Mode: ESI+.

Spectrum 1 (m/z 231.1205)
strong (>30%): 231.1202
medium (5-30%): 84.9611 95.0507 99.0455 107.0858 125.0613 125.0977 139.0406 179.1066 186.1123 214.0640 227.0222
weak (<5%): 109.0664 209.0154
Best ion formula, uncertain: C9H20NaO5+. This ion alone may not settle the call. tR 1.4 min.

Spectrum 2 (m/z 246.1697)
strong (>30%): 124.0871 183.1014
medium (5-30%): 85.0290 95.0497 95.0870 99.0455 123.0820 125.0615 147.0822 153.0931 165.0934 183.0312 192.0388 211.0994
Best ion formula, uncertain: C12H24NO4+. tR 1.6 min.

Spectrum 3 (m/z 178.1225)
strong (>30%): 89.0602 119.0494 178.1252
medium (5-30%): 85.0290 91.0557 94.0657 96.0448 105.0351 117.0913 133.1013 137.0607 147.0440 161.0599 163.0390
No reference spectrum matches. Formula: undetermined. Neutral losses: CH3NO to 133.1013, C3H9N to 119.0494. Small ions: 133.1013 C10H13+, 96.0448 C5H6NO+, 94.0657 C6H8N+. tR 1.5 min.

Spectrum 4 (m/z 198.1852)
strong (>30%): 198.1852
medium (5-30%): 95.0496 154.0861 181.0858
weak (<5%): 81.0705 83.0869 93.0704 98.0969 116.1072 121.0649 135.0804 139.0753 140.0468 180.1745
C12H24NO+; most likely C12H23NO as [M+H]+. No structure assigned. tR 1.5 min.

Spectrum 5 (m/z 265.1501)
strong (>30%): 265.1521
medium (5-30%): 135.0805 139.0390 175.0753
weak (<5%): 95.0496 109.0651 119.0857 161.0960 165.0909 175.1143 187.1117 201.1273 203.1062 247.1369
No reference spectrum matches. Formula: undetermined. tR 1.6 min.

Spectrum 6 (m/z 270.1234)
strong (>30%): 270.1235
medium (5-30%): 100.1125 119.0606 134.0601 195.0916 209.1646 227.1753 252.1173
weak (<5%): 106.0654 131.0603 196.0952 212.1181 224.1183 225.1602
Composition C15H16N3O2+; not identified further. This scan alone may not settle the call. tR 1.5 min.

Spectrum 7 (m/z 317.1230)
strong (>30%): 87.0446 [C4H7O2+] 102.0929 194.0573 [C10H10O4+•] 197.0807 [C10H13O4+] 209.0806 [C11H13O4+] 263.0910 [C14H15O5+ (3 H2O lost)]
medium (5-30%): 81.0341 [C5H5O+] 167.0725 178.0624 [C10H10O3+•] 182.0575 [C9H10O4+•] 185.0810 [C9H13O4+] 200.1061 281.1023 [C14H17O6+ (2 H2O lost)] 317.1209 [C14H21O8+ (precursor)]
C14H21O8+; most likely C14H20O8 as [M+H]+. No structure assigned. (p = 0.82). tR 1.6 min.

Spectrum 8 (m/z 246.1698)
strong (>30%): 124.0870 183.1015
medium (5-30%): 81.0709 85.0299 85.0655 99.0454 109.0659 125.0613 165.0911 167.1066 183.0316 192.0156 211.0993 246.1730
Best ion formula, uncertain: C12H24NO4+. tR 1.5 min.

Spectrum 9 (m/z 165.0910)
strong (>30%): 84.9602 120.0446 137.0960 [C9H13O+ (CO lost)]
medium (5-30%): 92.0499 95.0496 [C6H7O+ (C4H6O lost)] 95.0859 [C7H11+ (C3H2O2 lost)] 107.0859 [C8H11+ (C2H2O2 lost)] 109.0651 [C7H9O+ (C3H4O lost)] 109.1014 [C8H13+ (C2O2 lost)] 119.0857 [C9H11+ (CH2O2 lost)] 121.0649 [C8H9O+ (C2H4O lost)] 123.0805 [C8H11O+ (C2H2O lost)] 147.0802 [C10H11O+ (H2O lost)] 165.0910 [C10H13O2+ (precursor)]
C10H13O2+; most likely C10H12O2 as [M+H]+. No structure assigned. (p = 0.76). tR 1.5 min.

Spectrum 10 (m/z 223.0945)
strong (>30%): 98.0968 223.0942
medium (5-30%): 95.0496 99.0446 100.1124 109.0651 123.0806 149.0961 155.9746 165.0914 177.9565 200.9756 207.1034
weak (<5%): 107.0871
Best ion formula, uncertain: C10H16NaO4+. This scan alone may not settle the call. tR 1.5 min.

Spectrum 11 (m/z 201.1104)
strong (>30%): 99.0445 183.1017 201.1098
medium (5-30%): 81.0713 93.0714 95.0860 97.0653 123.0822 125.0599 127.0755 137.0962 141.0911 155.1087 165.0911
Best ion formula, uncertain: C8H18NaO4+. Possibly formed in the source. tR 1.5 min.

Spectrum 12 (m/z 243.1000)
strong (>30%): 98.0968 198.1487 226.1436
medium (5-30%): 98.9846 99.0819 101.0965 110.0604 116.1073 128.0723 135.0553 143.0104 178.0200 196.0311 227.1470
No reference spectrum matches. Formula: undetermined. Small ions: 116.1073 C6H14NO+, 110.0604 C6H8NO+, 101.0965 C6H13O+, 98.0968 C6H12N+. tR 1.5 min.

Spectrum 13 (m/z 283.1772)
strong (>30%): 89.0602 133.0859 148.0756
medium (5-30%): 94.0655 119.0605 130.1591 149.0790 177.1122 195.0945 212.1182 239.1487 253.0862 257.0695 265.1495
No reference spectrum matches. Formula: undetermined. Small ions: 133.0859 C6H13O3+, 130.1591 C8H20N+, 119.0605 C7H7N2+, 94.0655 C6H8N+, 89.0602 C4H9O2+. Possible markers: 133.0859 (polyethylene glycol unit), 89.0602 (polyethylene glycol unit). tR 1.4 min.

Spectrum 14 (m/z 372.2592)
strong (>30%): 89.0602 [C4H9O2+] 133.0860 [C6H13O3+] 327.2009 [C14H31O8+ (C2H7N lost)]
medium (5-30%): 90.0645 134.0910 177.1147 [C11H15NO+•] 185.0833 328.2047
weak (<5%): 87.0449 [C4H7O2+] 123.0447 [C7H7O2+] 221.1403
Best ion formula, uncertain: C16H38NO8+. (p = 0.87). tR 1.6 min.

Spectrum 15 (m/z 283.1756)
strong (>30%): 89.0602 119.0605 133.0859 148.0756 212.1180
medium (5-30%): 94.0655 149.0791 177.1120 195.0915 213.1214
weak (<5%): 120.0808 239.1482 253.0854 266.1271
Composition C12H27O7+; not identified further. This scan alone may not settle the call. Some main peaks are unassigned, so the spectrum may be mixed. tR 1.6 min.

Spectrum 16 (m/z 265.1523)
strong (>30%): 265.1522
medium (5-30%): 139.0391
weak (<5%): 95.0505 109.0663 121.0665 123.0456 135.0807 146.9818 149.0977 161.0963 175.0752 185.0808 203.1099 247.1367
Composition C12H22N2NaO3+; not identified further. This ion alone may not settle the call. tR 1.5 min.

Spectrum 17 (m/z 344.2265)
strong (>30%): 87.0447 [C4H7O2+] 89.0602 [C4H9O2+ from *CCOCCO] 123.0457 133.0859 [C6H13O3+ from *CCOCCOCCO] 193.0496 327.2018 [C14H31O8+ (NH3 lost)]
medium (5-30%): 147.0445 [C9H7O2+] 163.0403 165.0549 [C9H9O3+] 175.0991 [C11H13NO+•] 175.1212 177.1147 [C11H15NO+•] 181.0515 328.2090
[M+NH4]+ of C14H30O8, probably heptaethylene glycol, OCCOCCOCCOCCOCCOCCOCCO. (p = 0.78). tR 1.4 min.
Possible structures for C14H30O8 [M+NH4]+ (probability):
heptaethylene glycol, OCCOCCOCCOCCOCCOCCOCCO 0.78
other 0.22

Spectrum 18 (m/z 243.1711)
strong (>30%): 98.0968 [C6H12N+] 198.1488 [C11H20NO2+ (CH3NO lost)] 226.1436 [C12H20NO3+ (NH3 lost)]
medium (5-30%): 81.0704 [C6H9+] 99.0808 [C6H11O+] 109.0652 [C7H9O+] 110.0604 [C6H8NO+] 116.1073 [C6H14NO+] 128.0707 [C6H10NO2+] 135.0553 199.1529 227.0854 227.1469 243.1710 [C12H23N2O3+ (precursor)]
C12H23N2O3+; most likely C12H22N2O3 as [M+H]+. No structure assigned. (p = 0.75). tR 1.6 min.
Possible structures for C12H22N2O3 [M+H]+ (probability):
NC(=O)CCCCC(=O)NCCCCCC=O (in silico) 0.12
other 0.88

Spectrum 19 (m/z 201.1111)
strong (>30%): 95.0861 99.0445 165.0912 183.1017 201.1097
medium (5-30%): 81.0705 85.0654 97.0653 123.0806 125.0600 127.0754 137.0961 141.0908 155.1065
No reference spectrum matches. Formula: undetermined. Neutral losses: H2O to 183.1017, 2 H2O to 165.0912, CH2O2 to 155.1065, CH2O2 + H2O to 137.0961. Small ions: 137.0961 C9H13O+, 127.0754 C7H11O2+, 125.0600 C7H9O2+, 123.0806 C8H11O+, 99.0445 C5H7O2+, 97.0653 C6H9O+, 95.0861 C7H11+, 85.0654 C5H9O+, 81.0705 C6H9+. tR 1.4 min.

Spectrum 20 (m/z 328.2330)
strong (>30%): 87.0446 [C4H7O2+] 89.0602 [C4H9O2+] 133.0860 [C6H13O3+] 283.1749 [C12H27O7+ (C2H7N lost)]
medium (5-30%): 100.1134 130.1591 175.0989 177.1120 [C8H17O4+] 227.1751 239.1522 284.1779 298.1211
weak (<5%): 195.1238 [C8H19O5+] 311.1310
C14H34NO7+; most likely C14H30O7 as [M+NH4]+. No structure assigned. (p = 0.76). tR 1.4 min.
Possible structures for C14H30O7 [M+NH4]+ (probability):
CCOCCOCCOCCOCCOCCOCCO 0.31
CCC(O)COCCOCCOCCOCCOCCO 0.05
other 0.64

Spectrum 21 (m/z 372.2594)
strong (>30%): 89.0603 [C4H9O2+] 133.0860 [C6H13O3+] 327.2012 [C14H31O8+ (C2H7N lost)]
medium (5-30%): 86.0974 123.0453 150.8347 156.0128 167.8592 177.1141 [C11H15NO+•] 185.0822 328.2082 355.0151
C16H38NO8+; most likely C16H34O8 as [M+NH4]+. No structure assigned. (p = 0.85). tR 1.5 min.
Possible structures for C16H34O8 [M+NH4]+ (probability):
CCOCCOCCOCCOCCOCCOCCOCCO 0.30
CCC(O)COCCOCCOCCOCCOCCOCCO 0.05
other 0.65

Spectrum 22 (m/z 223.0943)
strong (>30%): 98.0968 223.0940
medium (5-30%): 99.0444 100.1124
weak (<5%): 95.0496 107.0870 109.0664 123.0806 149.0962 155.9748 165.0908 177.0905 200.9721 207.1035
Composition C10H16NaO4+; not identified further. This scan alone may not settle the call. tR 1.6 min.

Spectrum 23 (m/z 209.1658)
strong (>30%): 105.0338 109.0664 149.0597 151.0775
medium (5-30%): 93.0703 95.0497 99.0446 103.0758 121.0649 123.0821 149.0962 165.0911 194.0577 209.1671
Best ion formula, uncertain: C12H21N2O+. This scan alone may not settle the call. Some main peaks are unassigned, so the spectrum may be mixed. tR 1.5 min.

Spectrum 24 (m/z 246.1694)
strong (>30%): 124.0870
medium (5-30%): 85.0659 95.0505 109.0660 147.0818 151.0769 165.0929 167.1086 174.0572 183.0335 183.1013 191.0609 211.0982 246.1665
Composition C12H24NO4+; not identified further. This scan alone may not settle the call. tR 1.4 min.

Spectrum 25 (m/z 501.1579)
strong (>30%): 501.1577 [C20H30NaO13+ (precursor)]
medium (5-30%): 137.0598 [C8H9O2+]
weak (<5%): 91.9259 123.0454 127.0389 [C6H7O3+] 138.0641 215.0551 [C9H11O6+] 229.9969 249.1601 272.2980 288.0161 317.0898 369.1205 471.1154
Best ion formula, uncertain: C20H30NaO13+. This scan alone may not settle the call. (p = 0.73). tR 1.5 min.

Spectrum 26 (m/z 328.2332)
strong (>30%): 89.0602 [C4H9O2+] 133.0860 [C6H13O3+] 283.1749 [C12H27O7+ (C2H7N lost)]
medium (5-30%): 87.0446 [C4H7O2+] 177.1121 [C8H17O4+] 195.1255 252.1176 284.1784 298.1232 328.2366 [C14H34NO7+ (precursor)]
weak (<5%): 90.0646 134.0908 175.0995 239.1526
[M+NH4]+ of C14H30O7; best candidate, uncertain: CCOCCOCCOCCOCCOCCOCCO. (p = 0.60). tR 1.5 min.
Possible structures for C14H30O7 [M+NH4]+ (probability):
CCOCCOCCOCCOCCOCCOCCO 0.60
other 0.40

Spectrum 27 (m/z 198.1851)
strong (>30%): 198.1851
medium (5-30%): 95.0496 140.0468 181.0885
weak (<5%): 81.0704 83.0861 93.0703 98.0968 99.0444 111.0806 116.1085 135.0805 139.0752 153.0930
C12H24NO+; most likely C12H23NO as [M+H]+. No structure assigned. tR 1.6 min.

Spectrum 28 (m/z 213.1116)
strong (>30%): 107.0858 [C8H11+] 109.0650 [C7H9O+] 123.0805 [C8H11O+ (C3H6O3 lost)] 135.0802 [C9H11O+ (C2H6O3 lost)] 141.0907 [C8H13O2+ (C3H4O2 lost)] 149.0960 [C10H13O+ (CH2O2 + H2O lost)] 151.0751 [C9H11O2+ (C2H6O2 lost)] 153.0908 [C9H13O2+ (C2H4O2 lost)] 154.1225 169.0860 [C9H13O3+ (C2H4O lost)] 177.0908 [C11H13O2+ (2 H2O lost)] 195.1015 [C11H15O3+ (H2O lost)] 196.1331 213.1132 [C11H17O4+ (precursor)]
C11H17O4+; most likely C11H16O4 as [M+H]+. No structure assigned. This scan alone may not settle the call. (p = 0.74). tR 1.4 min.

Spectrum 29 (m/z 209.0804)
strong (>30%): 95.0496 [C6H7O+] 99.0445 [C5H7O2+] 105.0338 [C7H5O+] 109.0651 [C7H9O+] 123.0806 [C8H11O+ (C3H2O3 lost)] 149.0598 [C9H9O2+ (C2H4O2 lost)] 151.0753 [C9H11O2+ (C2H2O2 lost)] 178.0623 [C10H10O3+•] 191.0337 194.0573 [C10H10O4+•] 209.0799 [C11H13O4+ (precursor)]
medium (5-30%): 133.1029 135.0804 [C9H11O+ (C2H2O3 lost)] 149.0962
C11H13O4+; most likely C11H12O4 as [M+H]+. No structure assigned. (p = 0.81). tR 1.6 min.
Possible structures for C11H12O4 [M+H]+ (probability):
4,6,7-trimethoxy-1-benzofuran, COc1cc(OC)c2ccoc2c1OC 0.21
4,5,7-trimethoxy-2-benzofuran, COc1cc(OC)c2cocc2c1OC 0.04
4,5,6-trimethoxy-1-benzofuran, COc1cc2occc2c(OC)c1OC 0.04
other 0.71

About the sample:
Study organism: Bike
Instrument: Q Exactive
Preparation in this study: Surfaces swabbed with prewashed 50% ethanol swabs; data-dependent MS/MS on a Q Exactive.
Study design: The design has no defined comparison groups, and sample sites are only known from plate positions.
Extract: 50% ethanol swab
Setting: bike and helmet surfaces
Material: swab of bike, helmet or lock surface
Data set: Wide MS Course Human Habitat Group 1
Repository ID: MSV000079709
